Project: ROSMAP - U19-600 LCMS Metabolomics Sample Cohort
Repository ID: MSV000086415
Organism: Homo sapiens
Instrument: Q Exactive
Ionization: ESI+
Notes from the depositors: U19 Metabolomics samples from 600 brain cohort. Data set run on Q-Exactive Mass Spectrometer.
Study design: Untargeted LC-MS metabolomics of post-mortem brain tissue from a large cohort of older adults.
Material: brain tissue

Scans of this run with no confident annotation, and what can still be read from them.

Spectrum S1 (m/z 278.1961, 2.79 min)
{"mz_values": [137.046, 59.050, 149.023, 143.107, 125.096, 219.057, 109.065, 107.086, 91.888, 85.065, 99.045, 215.912, 124.087, 123.081, 71.086, 97.102, 95.086, 99.081], "intensity_values": [100, 93, 58, 54, 53, 51, 28, 28, 27, 25, 24, 21, 20, 19, 18, 18, 18, 17], "ann": ["", "C3H7O+", "", "C8H15O2+", "C8H13O+", "", "C7H9O+", "C8H11+", "", "C5H9O+", "C5H7O2+", "", "", "C8H11O+", "C5H11+", "C7H13+", "C7H11+", "C6H11O+"]}
C13H28NO5+; most likely C13H24O5 as [M+NH4]+. No structure assigned.

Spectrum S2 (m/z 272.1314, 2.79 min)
{"mz_values": [93.070, 133.101, 272.132, 107.086, 109.102, 151.112, 153.091, 227.164, 125.096, 209.154, 99.045, 135.081, 127.112, 123.081, 132.012, 84.960, 122.027, 111.045], "intensity_values": [100, 77, 63, 53, 36, 33, 28, 28, 26, 24, 20, 20, 20, 19, 19, 18, 17, 14], "ann": ["C7H9+", "C10H13+", "C13H22NO3S+ (precursor)", "C8H11+", "C8H13+", "C10H15O+", "C9H13O2+", "", "C8H13O+", "C13H21O2+ (loss of HNOS)", "C5H7O2+", "C9H11O+", "C8H15O+", "C8H11O+", "C4H6NO2S+", "", "C3H8NO2S+", "C6H7O2+"]}
C13H22NO3S+; most likely C13H21NO3S as [M+H]+. No structure assigned.

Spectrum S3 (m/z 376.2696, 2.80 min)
{"mz_values": [209.117, 295.190, 70.066, 313.201, 99.045, 277.180, 161.060, 162.068, 97.065, 125.096, 86.097, 181.050, 147.044, 155.107, 123.081, 210.120, 163.112, 151.076], "intensity_values": [100, 44, 22, 20, 20, 20, 18, 16, 16, 16, 14, 13, 13, 13, 13, 12, 11, 10], "ann": ["", "C17H27O4+ (loss of C2H11NO2)", "", "", "C5H7O2+", "C17H25O3+ (loss of C2H13NO3)", "C10H9O2+", "C10H10O2+•", "C6H9O+", "C8H13O+", "", "C9H9O4+", "C9H7O2+", "C9H15O2+", "C8H11O+", "", "C11H15O+", "C9H11O2+"]}
Ion formula probably C19H38NO6+. This spectrum alone may not be enough to confirm it.
